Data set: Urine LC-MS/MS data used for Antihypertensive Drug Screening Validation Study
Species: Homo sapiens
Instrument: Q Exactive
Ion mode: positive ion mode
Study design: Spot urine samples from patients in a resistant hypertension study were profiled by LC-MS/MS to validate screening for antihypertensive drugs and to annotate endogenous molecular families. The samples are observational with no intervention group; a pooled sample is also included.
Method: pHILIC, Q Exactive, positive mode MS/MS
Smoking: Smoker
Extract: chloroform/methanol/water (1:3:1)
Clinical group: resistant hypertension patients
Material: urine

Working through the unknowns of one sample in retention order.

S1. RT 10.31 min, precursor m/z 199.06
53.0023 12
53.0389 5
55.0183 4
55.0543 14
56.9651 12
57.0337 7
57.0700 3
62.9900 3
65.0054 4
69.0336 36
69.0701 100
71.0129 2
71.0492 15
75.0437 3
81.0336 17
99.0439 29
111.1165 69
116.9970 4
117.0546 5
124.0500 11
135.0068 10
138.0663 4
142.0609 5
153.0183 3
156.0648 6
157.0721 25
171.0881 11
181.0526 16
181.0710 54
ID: Low-mass fragments fit 117.0546 C5H9O3+, 99.0439 C5H7O2+, 81.0336 C5H5O+, 71.0492 C4H7O+, 69.0701 C5H9+, 69.0336 C4H5O+, 57.0337 C3H5O+, 55.0543 C4H7+, 53.0389 C4H5+. Formula: undetermined. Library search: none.

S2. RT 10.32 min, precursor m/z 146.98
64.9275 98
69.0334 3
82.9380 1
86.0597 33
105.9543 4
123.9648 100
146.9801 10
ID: Likely inorganic or metal-containing ion.

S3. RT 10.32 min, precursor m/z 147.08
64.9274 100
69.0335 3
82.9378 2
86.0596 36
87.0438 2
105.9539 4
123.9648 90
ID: Likely inorganic or metal-containing ion.

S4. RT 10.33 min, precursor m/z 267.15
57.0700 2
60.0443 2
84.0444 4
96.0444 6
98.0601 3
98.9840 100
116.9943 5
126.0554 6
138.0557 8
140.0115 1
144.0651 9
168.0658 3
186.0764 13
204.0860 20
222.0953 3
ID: Low-mass fragments fit 96.0444 C5H6NO+. Formula: undetermined. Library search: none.

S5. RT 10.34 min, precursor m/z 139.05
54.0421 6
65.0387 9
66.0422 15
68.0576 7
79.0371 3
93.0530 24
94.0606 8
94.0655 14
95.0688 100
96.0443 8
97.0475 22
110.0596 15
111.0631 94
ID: Low-mass fragments fit 96.0443 C5H6NO+, 65.0387 C5H5+. Formula: undetermined. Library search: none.

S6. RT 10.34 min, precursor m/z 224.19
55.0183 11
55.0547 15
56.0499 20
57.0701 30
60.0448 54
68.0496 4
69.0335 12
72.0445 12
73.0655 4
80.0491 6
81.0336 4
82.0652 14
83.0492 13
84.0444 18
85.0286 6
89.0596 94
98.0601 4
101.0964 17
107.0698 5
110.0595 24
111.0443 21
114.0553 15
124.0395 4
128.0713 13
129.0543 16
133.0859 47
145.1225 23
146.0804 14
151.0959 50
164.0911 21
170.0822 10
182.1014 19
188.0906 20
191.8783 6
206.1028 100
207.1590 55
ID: Formula: undetermined. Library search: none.

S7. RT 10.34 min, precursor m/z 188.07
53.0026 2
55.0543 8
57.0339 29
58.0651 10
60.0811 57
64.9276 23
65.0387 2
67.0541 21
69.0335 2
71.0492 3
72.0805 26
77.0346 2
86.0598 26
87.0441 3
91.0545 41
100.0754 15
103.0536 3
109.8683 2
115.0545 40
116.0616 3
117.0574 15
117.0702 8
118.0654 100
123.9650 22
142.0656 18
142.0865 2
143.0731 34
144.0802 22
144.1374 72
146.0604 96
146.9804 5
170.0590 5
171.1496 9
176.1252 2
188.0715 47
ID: Low-mass fragments fit 142.0656 C10H8N+, 118.0654 C8H8N+, 117.0702 C9H9+, 115.0545 C9H7+, 91.0545 C7H7+, 67.0541 C5H7+, 60.0811 C3H10N+, 58.0651 C3H8N+, 57.0339 C3H5O+, 55.0543 C4H7+. Often a marker: 91.0545 (benzyl or tropylium); isomers are possible. Formula: undetermined. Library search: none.

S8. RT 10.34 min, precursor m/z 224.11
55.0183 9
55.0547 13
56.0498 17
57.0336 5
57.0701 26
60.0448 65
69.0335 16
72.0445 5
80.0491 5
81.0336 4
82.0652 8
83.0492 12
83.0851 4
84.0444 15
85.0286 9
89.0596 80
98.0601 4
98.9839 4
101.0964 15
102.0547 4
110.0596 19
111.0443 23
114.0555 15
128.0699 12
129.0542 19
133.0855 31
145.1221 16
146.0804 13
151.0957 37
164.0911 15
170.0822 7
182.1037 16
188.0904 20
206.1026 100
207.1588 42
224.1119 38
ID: Low-mass fragments fit 110.0596 C6H8NO+, 84.0444 C4H6NO+, 83.0492 C5H7O+, 82.0652 C5H8N+, 69.0335 C4H5O+, 60.0448 C2H6NO+, 57.0701 C4H9+, 56.0498 C3H6N+, 55.0547 C4H7+, 55.0183 C3H3O+. Formula: undetermined. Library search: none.

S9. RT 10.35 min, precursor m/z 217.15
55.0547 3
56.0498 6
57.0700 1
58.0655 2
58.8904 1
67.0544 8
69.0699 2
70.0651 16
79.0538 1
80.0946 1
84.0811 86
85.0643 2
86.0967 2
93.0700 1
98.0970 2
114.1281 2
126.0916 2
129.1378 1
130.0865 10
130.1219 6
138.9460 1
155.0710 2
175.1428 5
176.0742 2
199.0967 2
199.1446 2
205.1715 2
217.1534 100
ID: Low-mass fragments fit 84.0811 C5H10N+, 70.0651 C4H8N+, 56.0498 C3H6N+. Often a marker: 84.0811 (lysine or pipecolate immonium), 70.0651 (proline immonium); isomers are possible. Formula: undetermined. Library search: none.

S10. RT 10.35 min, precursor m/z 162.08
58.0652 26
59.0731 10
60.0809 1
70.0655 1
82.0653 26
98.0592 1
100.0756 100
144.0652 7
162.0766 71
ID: Low-mass fragments fit 100.0756 C5H10NO+, 82.0653 C5H8N+, 58.0652 C3H8N+. Formula: undetermined. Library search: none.

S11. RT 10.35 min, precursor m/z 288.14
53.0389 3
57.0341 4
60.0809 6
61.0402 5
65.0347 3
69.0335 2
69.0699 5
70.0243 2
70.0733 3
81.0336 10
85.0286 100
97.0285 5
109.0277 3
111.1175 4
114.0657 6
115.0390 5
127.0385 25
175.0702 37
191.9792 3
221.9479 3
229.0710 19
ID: Low-mass fragments fit 85.0286 C4H5O2+, 81.0336 C5H5O+, 69.0699 C5H9+, 60.0809 C3H10N+. Often a marker: 85.0286 (the acylcarnitine marker); isomers are possible. Formula: undetermined. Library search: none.

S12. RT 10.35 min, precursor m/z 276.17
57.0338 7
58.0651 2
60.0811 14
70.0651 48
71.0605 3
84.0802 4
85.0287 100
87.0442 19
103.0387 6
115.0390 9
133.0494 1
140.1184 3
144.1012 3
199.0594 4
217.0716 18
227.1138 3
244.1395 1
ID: Low-mass fragments fit 87.0442 C4H7O2+, 85.0287 C4H5O2+, 70.0651 C4H8N+, 60.0811 C3H10N+, 57.0338 C3H5O+. Often a marker: 85.0287 (the acylcarnitine marker), 70.0651 (proline immonium); isomers are possible. Formula: undetermined. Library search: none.

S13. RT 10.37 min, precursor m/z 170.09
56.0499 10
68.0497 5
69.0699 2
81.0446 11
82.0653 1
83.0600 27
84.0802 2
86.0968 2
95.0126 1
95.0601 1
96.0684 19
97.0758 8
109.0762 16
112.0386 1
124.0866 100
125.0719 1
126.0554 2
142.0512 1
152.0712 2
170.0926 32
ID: Low-mass fragments fit 56.0499 C3H6N+. Formula: undetermined. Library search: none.

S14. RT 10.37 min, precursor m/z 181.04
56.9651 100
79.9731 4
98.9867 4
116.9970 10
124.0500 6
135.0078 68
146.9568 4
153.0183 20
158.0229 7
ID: Reads as calcium adduct ion (CaC5H9N4O+).

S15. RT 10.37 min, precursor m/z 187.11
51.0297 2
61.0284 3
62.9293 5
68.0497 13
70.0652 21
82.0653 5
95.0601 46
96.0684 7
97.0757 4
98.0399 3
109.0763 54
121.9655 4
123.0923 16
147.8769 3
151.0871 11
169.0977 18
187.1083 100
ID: Low-mass fragments fit 109.0763 C6H9N2+. Formula: undetermined. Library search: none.
